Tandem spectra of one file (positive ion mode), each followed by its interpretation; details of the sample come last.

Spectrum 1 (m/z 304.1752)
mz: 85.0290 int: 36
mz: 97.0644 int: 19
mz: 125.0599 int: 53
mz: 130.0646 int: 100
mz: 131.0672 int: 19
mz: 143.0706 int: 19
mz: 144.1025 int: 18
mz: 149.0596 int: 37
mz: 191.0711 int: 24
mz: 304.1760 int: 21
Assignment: Likely the lipid CAR 7:1;O2 (C14H25NO6, [M+H]+). Confidence 0.75. Eluted at 1.1 min.
Peaks: m/z 304.1760 C14H26NO6+ precursor | m/z 191.0711 C11H11O3+ | m/z 149.0596 C9H9O2+ | m/z 144.1025 C7H14NO2+ | m/z 143.0706 C7H11O3+ | m/z 130.0646 C9H8N+ | m/z 125.0599 C7H9O2+ | m/z 97.0644 C6H9O+ | m/z 85.0290 C4H5O2+

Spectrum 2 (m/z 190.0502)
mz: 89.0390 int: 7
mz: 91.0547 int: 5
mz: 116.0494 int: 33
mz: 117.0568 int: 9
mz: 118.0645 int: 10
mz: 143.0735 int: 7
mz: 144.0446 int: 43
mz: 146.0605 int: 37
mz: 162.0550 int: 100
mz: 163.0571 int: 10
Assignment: Likely Kynurenic acid, O=C(O)c1cc(=O)c2ccccc2[nH]1 (C10H7NO3, [M+H]+). Confidence 0.75. Eluted at 1.2 min.
Peaks: m/z 162.0550 C9H8NO2+ (loss of CO) | m/z 146.0605 C9H8NO+ (loss of CO2) | m/z 144.0446 C9H6NO+ (loss of CH2O2) | m/z 118.0645 C8H8N+ (loss of C2O3) | m/z 116.0494 C8H6N+ (loss of C2H2O3) | m/z 91.0547 C7H7+ (loss of C3HNO3) | m/z 89.0390 C7H5+
Candidates for C10H7NO3 [M+H]+, with the chance of each: Kynurenic acid, O=C(O)c1cc(=O)c2ccccc2[nH]1 0.75 | 8-hydroxy-2-quinolinecarboxylic acid, O=C(O)c1ccc2cccc(O)c2n1 0.05 | something else 0.20

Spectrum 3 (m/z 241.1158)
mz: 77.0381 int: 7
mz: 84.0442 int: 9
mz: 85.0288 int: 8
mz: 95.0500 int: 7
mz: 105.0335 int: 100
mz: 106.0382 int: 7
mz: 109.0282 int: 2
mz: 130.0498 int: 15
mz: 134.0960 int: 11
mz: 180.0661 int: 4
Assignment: Small ions: 130.0498 C5H8NO3+, 85.0288 C4H5O2+, 84.0442 C4H6NO+. No formula scored well. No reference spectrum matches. Eluted at 1.3 min.

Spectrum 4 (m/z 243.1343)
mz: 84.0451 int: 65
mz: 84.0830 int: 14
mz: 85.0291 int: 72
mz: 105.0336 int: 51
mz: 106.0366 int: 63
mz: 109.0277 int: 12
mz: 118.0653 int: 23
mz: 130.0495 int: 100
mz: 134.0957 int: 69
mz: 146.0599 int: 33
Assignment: Tentative composition C11H19N2O4+. Confidence 0.66. Eluted at 1.4 min.
Peaks: m/z 146.0599 C9H8NO+ (loss of C2H11NO3) | m/z 134.0957 C9H12N+ | m/z 130.0495 C5H8NO3+ | m/z 118.0653 C8H8N+ | m/z 109.0277 C6H5O2+ | m/z 105.0336 C7H5O+ | m/z 85.0291 C4H5O2+ | m/z 84.0451 C4H6NO+

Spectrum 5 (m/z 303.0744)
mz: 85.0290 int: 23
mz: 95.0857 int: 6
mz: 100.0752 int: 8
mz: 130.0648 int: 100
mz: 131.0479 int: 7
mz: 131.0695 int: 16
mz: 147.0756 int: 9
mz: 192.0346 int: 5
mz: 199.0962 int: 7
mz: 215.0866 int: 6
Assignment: Likely Phenylacetylglutamine, NC(=O)CCC(NC(=O)Cc1ccccc1)C(=O)O (C13H16N2O4, [M+K]+). This ion alone may not settle the call. Confidence 0.72. Eluted at 1.5 min.
Peaks: m/z 199.0962 C10H15O4+ | m/z 147.0756 C5H11N2O3+ (piece *NC(CCC(N)=O)C(=O)O) | m/z 130.0648 C9H8N+ | m/z 100.0752 C5H10NO+ | m/z 95.0857 C7H11+ | m/z 85.0290 C4H5O2+

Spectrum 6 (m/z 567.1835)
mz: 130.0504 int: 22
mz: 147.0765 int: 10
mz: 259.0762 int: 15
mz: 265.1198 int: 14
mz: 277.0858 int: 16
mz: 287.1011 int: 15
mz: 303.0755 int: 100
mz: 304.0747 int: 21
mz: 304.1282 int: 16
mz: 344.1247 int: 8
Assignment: Small ions: 147.0765 C5H11N2O3+, 130.0504 C5H8NO3+. No formula scored well. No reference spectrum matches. Eluted at 1.6 min.

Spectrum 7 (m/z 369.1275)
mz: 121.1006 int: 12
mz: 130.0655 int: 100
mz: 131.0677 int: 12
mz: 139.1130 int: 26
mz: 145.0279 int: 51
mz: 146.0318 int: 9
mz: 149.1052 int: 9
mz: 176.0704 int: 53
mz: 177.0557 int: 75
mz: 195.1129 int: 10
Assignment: Small ions: 130.0655 C9H8N+. No formula scored well. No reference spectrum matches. Eluted at 2.1 min.

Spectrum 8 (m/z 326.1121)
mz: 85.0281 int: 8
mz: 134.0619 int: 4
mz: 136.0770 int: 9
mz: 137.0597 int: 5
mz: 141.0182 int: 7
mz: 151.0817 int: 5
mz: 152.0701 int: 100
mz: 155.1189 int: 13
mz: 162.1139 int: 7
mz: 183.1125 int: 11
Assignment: C15H17N3NaO4+; most likely C15H17N3O4 as [M+Na]+. No structure assigned. This ion alone may not settle the call. Confidence 0.73. Eluted at 2.4 min.
Peaks: m/z 183.1125 C9H15N2O2+ | m/z 152.0701 C8H10NO2+ | m/z 141.0182 C6H5O4+ | m/z 137.0597 C8H9O2+ | m/z 85.0281 C4H5O2+

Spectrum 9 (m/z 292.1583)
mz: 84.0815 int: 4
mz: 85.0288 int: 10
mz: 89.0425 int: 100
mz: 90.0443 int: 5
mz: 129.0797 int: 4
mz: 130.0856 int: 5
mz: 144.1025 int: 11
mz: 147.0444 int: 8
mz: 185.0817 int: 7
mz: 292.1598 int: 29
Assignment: Tentative composition C13H26NO4S+. Confidence 0.78. Eluted at 2.5 min.
Peaks: m/z 292.1598 C13H26NO4S+ precursor | m/z 185.0817 C9H13O4+ | m/z 147.0444 C9H7O2+ | m/z 144.1025 C7H14NO2+ | m/z 130.0856 C6H12NO2+ | m/z 89.0425 C4H9S+ | m/z 85.0288 C4H5O2+ | m/z 84.0815 C5H10N+

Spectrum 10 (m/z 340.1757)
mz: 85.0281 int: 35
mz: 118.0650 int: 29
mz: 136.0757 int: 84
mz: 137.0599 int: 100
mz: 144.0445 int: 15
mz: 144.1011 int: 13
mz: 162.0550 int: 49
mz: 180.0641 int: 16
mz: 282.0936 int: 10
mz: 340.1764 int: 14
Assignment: C17H26NO6+; most likely C17H25NO6 as [M+H]+. No structure assigned. Confidence 0.88. Eluted at 2.5 min.
Peaks: m/z 340.1764 C17H26NO6+ precursor | m/z 162.0550 C9H8NO2+ | m/z 144.1011 C7H14NO2+ | m/z 144.0445 C9H6NO+ | m/z 137.0599 C8H9O2+ | m/z 136.0757 C8H10NO+ | m/z 118.0650 C8H8N+ | m/z 85.0281 C4H5O2+
Candidates for C17H25NO6 [M+H]+, with the chance of each: COc1cc(CCC(=O)OC(CC(=O)[O-])C[N+](C)(C)C)ccc1O (in silico) 0.13 | something else 0.87

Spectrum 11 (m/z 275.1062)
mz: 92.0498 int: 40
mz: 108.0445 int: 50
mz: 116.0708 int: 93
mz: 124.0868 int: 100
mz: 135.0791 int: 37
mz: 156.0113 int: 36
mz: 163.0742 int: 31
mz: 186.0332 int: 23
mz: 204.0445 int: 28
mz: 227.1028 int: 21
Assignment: C11H19N2O4S+; most likely C11H18N2O4S as [M+H]+. No structure assigned. Confidence 0.88. Eluted at 2.6 min.
Peaks: m/z 227.1028 C10H15N2O4+ (loss of CH4S) | m/z 156.0113 C6H6NO2S+ | m/z 116.0708 C5H10NO2+ | m/z 108.0445 C6H6NO+ | m/z 92.0498 C6H6N+
Candidates for C11H18N2O4S [M+H]+, with the chance of each: CSCCC(NC=O)C(=O)N1CCCC1C(=O)O (in silico) 0.22 | something else 0.78

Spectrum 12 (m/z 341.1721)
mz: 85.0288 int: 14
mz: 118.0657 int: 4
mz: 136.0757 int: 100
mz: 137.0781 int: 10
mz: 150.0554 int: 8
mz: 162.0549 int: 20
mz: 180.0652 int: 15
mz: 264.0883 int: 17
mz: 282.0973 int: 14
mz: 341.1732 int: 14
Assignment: Neutral losses: C3H9N to 282.0973. Small ions: 136.0757 C8H10NO+, 85.0288 C4H5O2+. No formula scored well. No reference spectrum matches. Eluted at 2.6 min.

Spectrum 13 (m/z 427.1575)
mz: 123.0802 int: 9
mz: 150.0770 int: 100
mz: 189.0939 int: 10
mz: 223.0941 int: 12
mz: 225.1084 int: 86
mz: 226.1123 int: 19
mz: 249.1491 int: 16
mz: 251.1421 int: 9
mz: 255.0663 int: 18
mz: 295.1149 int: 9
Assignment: [M+H]+ of C16H22N6O8; best candidate, uncertain: CC(O)C(NC(=O)N(C)c1ncnc2c1ncn2C1OC(CO)C(O)C1O)C(=O)O. Confidence 0.52. Eluted at 2.7 min.
Peaks: m/z 295.1149 C11H15N6O4+ | m/z 225.1084 C7H17N2O6+ | m/z 223.0941 C8H11N6O2+ | m/z 123.0802 C8H11O+
Candidates for C16H22N6O8 [M+H]+, with the chance of each: CC(O)C(NC(=O)N(C)c1ncnc2c1ncn2C1OC(CO)C(O)C1O)C(=O)O 0.52 | something else 0.48

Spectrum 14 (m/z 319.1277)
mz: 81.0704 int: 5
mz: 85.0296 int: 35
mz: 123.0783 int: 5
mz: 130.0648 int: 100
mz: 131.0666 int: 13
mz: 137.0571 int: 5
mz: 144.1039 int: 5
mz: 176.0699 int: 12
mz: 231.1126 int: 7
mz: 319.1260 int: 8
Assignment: Tentative composition C14H20N2NaO5+. This ion alone may not settle the call. Confidence 0.65. Eluted at 2.7 min.
Peaks: m/z 319.1260 C14H20N2NaO5+ precursor | m/z 231.1126 C13H15N2O2+ (loss of CH5NaO3) | m/z 176.0699 C10H10NO2+ | m/z 137.0571 C6H10NaO2+ | m/z 130.0648 C9H8N+ | m/z 123.0783 C6H12NaO+ | m/z 81.0704 C6H9+

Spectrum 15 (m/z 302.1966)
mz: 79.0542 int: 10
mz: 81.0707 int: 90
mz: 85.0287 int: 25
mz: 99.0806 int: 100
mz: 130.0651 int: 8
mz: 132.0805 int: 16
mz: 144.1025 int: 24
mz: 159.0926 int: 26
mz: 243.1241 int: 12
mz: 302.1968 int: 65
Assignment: C15H28NO5+; most likely C15H27NO5 as [M+H]+. No structure assigned. Confidence 0.71. Eluted at 2.7 min.
Peaks: m/z 302.1968 C15H28NO5+ precursor | m/z 144.1025 C7H14NO2+ | m/z 132.0805 C9H10N+ | m/z 130.0651 C9H8N+ | m/z 99.0806 C6H11O+ | m/z 85.0287 C4H5O2+ | m/z 81.0707 C6H9+ | m/z 79.0542 C6H7+

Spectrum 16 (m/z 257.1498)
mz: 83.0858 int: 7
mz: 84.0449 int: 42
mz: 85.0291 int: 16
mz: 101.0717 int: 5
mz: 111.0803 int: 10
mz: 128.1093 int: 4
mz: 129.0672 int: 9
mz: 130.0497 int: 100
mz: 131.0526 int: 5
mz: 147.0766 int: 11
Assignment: C12H21N2O4+; most likely C12H20N2O4 as [M+H]+. No structure assigned. Confidence 0.71. Eluted at 2.7 min.
Peaks: m/z 147.0766 C5H11N2O3+ | m/z 130.0497 C5H8NO3+ | m/z 111.0803 C7H11O+ | m/z 101.0717 C4H9N2O+ | m/z 85.0291 C4H5O2+ | m/z 84.0449 C4H6NO+ | m/z 83.0858 C6H11+
Candidates for C12H20N2O4 [M+H]+, with the chance of each: N(2)-[(2E)-3-methylhex-2-enoyl]-glutamine, CCCC(C)=CC(=O)NC(CCC(N)=O)C(=O)O 0.17 | 5-amino-2-(hept-2-enoylamino)-5-oxopentanoic acid, CCCCC=CC(=O)NC(CCC(N)=O)C(=O)O (in silico) 0.06 | something else 0.77

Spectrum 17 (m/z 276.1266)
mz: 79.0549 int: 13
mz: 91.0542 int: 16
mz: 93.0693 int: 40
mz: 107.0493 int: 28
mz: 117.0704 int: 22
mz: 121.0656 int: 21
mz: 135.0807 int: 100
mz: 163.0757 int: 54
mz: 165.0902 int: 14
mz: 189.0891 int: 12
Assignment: Tentative composition C12H22NO4S+. Confidence 0.66. Eluted at 2.7 min.
Peaks: m/z 165.0902 C10H13O2+ | m/z 163.0757 C10H11O2+ | m/z 135.0807 C9H11O+ | m/z 121.0656 C8H9O+ | m/z 117.0704 C9H9+ | m/z 107.0493 C7H7O+ | m/z 93.0693 C7H9+ | m/z 91.0542 C7H7+ | m/z 79.0549 C6H7+

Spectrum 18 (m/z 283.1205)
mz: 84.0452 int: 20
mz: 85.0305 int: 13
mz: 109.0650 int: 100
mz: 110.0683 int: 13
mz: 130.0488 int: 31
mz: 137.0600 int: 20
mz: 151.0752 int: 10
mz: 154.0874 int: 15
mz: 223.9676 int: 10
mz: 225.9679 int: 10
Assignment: Small ions: 137.0600 C8H9O2+, 109.0650 C7H9O+. No formula scored well. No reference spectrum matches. Eluted at 2.8 min.

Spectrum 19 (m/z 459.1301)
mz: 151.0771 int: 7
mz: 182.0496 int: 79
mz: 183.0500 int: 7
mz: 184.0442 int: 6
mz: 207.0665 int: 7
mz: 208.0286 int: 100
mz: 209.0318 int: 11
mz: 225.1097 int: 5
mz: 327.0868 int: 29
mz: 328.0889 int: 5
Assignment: Likely CSc1nc(NC(=O)NC(C(=O)O)C(C)O)c2ncn(C3OC(CO)C(O)C3O)c2n1 (C16H22N6O8S, [M+H]+). Confidence 0.72. Eluted at 2.8 min.
Peaks: m/z 327.0868 C11H15N6O4S+ (piece *n1cnc2c(NC(=O)NC(C(=O)O)C(C)O)nc(SC)nc21) | m/z 225.1097 C8H13N6O2+ | m/z 208.0286 C7H6N5OS+ | m/z 182.0496 C6H8N5S+
Candidates for C16H22N6O8S [M+H]+, with the chance of each: CSc1nc(NC(=O)NC(C(=O)O)C(C)O)c2ncn(C3OC(CO)C(O)C3O)c2n1 0.72 | something else 0.28

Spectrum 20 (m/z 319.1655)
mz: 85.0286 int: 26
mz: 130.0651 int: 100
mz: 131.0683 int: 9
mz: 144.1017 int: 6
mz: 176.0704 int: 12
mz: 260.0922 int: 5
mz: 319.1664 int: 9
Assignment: [M+H]+ of C17H22N2O4; best candidate, uncertain: C[N+](C)(C)CC(CC(=O)[O-])OC(=O)Cc1c[nH]c2ccccc12. Confidence 0.64. Eluted at 2.8 min.
Peaks: m/z 319.1664 C17H23N2O4+ precursor | m/z 260.0922 C14H14NO4+ (loss of C3H9N) | m/z 176.0704 C10H10NO2+ | m/z 144.1017 C7H14NO2+ | m/z 130.0651 C9H8N+ | m/z 85.0286 C4H5O2+
Candidates for C17H22N2O4 [M+H]+, with the chance of each: C[N+](C)(C)CC(CC(=O)[O-])OC(=O)Cc1c[nH]c2ccccc12 0.64 | something else 0.36

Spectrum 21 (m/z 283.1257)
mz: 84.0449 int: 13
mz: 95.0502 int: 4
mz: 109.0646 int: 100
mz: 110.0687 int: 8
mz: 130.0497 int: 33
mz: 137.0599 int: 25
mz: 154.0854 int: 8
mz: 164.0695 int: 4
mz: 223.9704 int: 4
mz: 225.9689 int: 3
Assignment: Small ions: 130.0497 C5H8NO3+, 109.0646 C7H9O+, 84.0449 C4H6NO+. No formula scored well. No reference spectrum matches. Eluted at 2.9 min.

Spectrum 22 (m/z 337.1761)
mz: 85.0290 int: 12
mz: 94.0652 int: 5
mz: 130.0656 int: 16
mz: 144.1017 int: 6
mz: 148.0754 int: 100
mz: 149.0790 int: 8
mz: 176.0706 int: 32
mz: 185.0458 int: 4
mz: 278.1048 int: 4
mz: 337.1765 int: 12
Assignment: Tentative composition C17H25N2O5+. Confidence 0.66. Eluted at 2.9 min.
Peaks: m/z 337.1765 C17H25N2O5+ precursor | m/z 176.0706 C10H10NO2+ | m/z 148.0754 C9H10NO+ | m/z 144.1017 C7H14NO2+ | m/z 130.0656 C9H8N+ | m/z 94.0652 C6H8N+ | m/z 85.0290 C4H5O2+
Candidates for C17H24N2O5 [M+H]+, with the chance of each: C[N+](C)(C)CC(CC(=O)[O-])OC(=O)CCC(=O)Nc1ccccc1 (in silico) 0.14 | something else 0.86

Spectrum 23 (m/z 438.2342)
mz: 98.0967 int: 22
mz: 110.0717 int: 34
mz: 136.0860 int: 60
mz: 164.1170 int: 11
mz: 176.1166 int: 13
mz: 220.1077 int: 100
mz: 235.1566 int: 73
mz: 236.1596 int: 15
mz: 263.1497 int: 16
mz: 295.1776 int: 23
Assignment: Small ions: 110.0717 C5H8N3+, 98.0967 C6H12N+. No formula scored well. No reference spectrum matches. Eluted at 2.9 min.

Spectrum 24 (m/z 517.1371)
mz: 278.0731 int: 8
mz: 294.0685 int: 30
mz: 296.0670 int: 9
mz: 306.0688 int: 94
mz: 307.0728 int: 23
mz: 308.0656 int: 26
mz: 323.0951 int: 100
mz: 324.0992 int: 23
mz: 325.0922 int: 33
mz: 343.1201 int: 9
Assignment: Tentative composition C25H26ClN2O8+. Confidence 0.66. Eluted at 2.9 min.
Peaks: m/z 343.1201 C19H20ClN2O2+ | m/z 325.0922 C15H17O8+ | m/z 323.0951 C19H16ClN2O+ | m/z 308.0656 C12H17ClO7+• | m/z 306.0688 C19H13ClNO+ | m/z 294.0685 C18H13ClNO+ | m/z 278.0731 C18H13ClN+

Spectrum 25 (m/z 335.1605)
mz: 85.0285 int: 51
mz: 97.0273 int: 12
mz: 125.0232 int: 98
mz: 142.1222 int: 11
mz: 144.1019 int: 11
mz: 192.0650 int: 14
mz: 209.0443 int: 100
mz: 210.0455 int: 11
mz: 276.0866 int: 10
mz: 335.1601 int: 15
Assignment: C17H23N2O5+; most likely C17H22N2O5 as [M+H]+. No structure assigned. Confidence 0.72. Eluted at 3.0 min.
Peaks: m/z 335.1601 C17H23N2O5+ precursor | m/z 276.0866 C14H14NO5+ (loss of C3H9N) | m/z 209.0443 C10H9O5+ | m/z 192.0650 C10H10NO3+ | m/z 144.1019 C7H14NO2+ | m/z 142.1222 C8H16NO+ | m/z 125.0232 C6H5O3+ | m/z 85.0285 C4H5O2+

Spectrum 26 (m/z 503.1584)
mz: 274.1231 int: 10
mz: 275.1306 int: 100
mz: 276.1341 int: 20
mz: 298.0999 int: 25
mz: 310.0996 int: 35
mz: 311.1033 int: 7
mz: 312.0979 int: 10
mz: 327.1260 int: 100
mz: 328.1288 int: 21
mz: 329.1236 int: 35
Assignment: [M+H]+ of C25H27ClN2O7; a weak lead is O=C(O)C1OC(Oc2cnc3c(c2)CCc2cc(Cl)ccc2C3=C2CCNCC2)C(O)C(O)C1O or something close to it. Confidence 0.54. Eluted at 3.1 min.
Peaks: m/z 327.1260 C19H20ClN2O+ | m/z 310.0996 C19H17ClNO+ | m/z 298.0999 C18H17ClNO+ | m/z 275.1306 C16H20ClN2+ | m/z 274.1231 C19H16NO+
Candidates for C25H27ClN2O7 [M+H]+, with the chance of each: O=C(O)C1OC(Oc2cnc3c(c2)CCc2cc(Cl)ccc2C3=C2CCNCC2)C(O)C(O)C1O 0.54 | something else 0.46

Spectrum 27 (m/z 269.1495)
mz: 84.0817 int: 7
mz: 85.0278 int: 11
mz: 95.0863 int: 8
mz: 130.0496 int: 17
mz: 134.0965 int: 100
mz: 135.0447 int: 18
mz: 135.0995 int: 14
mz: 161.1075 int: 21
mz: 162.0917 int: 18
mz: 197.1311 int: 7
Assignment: C13H21N2O4+; most likely C13H20N2O4 as [M+H]+. No structure assigned. Confidence 0.71. Eluted at 3.1 min.
Peaks: m/z 162.0917 C10H12NO+ | m/z 161.1075 C10H13N2+ | m/z 135.0447 C8H7O2+ | m/z 134.0965 C9H12N+ | m/z 130.0496 C5H8NO3+ | m/z 95.0863 C7H11+ | m/z 85.0278 C4H5O2+ | m/z 84.0817 C5H10N+

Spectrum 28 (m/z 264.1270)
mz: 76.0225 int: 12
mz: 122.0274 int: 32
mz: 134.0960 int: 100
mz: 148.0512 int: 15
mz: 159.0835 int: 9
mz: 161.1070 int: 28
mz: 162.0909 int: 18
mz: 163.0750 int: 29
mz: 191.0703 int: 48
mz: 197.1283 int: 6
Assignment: Small ions: 161.1070 C10H13N2+, 134.0960 C9H12N+. No formula scored well. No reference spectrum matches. Eluted at 3.1 min.

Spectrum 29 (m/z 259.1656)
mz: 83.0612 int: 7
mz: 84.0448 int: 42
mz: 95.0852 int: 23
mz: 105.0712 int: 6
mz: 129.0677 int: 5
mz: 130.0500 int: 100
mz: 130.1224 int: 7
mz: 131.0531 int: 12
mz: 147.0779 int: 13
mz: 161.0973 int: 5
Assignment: [M+H]+ of C12H22N2O4; a weak lead is 4-methylhexanoylglutamine, CCC(C)CCC(=O)NC(CCC(N)=O)C(=O)O or something close to it. Likely class: Carboxylic acids and derivatives. Confidence 0.52. Eluted at 3.2 min.
Peaks: m/z 130.1224 C7H16NO+ | m/z 130.0500 C5H8NO3+ | m/z 95.0852 C7H11+ | m/z 84.0448 C4H6NO+ | m/z 83.0612 C4H7N2+
Candidates for C12H22N2O4 [M+H]+, with the chance of each: Gln-C7:0, CCCCCCC(=O)NC(CCC(N)=O)C(=O)O 0.30 | 4-methylhexanoylglutamine, CCC(C)CCC(=O)NC(CCC(N)=O)C(=O)O 0.14 | CC(C)CCCC(=O)NC(CCC(N)=O)C(=O)O (in silico) 0.04 | something else 0.52

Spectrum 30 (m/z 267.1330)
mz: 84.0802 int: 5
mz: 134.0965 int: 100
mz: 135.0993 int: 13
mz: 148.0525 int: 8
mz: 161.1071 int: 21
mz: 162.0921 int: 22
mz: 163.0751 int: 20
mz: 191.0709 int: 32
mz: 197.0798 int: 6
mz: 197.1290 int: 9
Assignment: Small ions: 161.1071 C10H13N2+, 134.0965 C9H12N+. No formula scored well. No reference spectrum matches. Eluted at 3.2 min.

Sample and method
Source: Homo sapiens
Mass spectrometer: maXis
Sample: treatment: storage in freezer for 1 month; material: urine
Data set: Urine Storage Study 5.16.22
Tags: Human, Urine, Metabolomics, Storage Study
Repository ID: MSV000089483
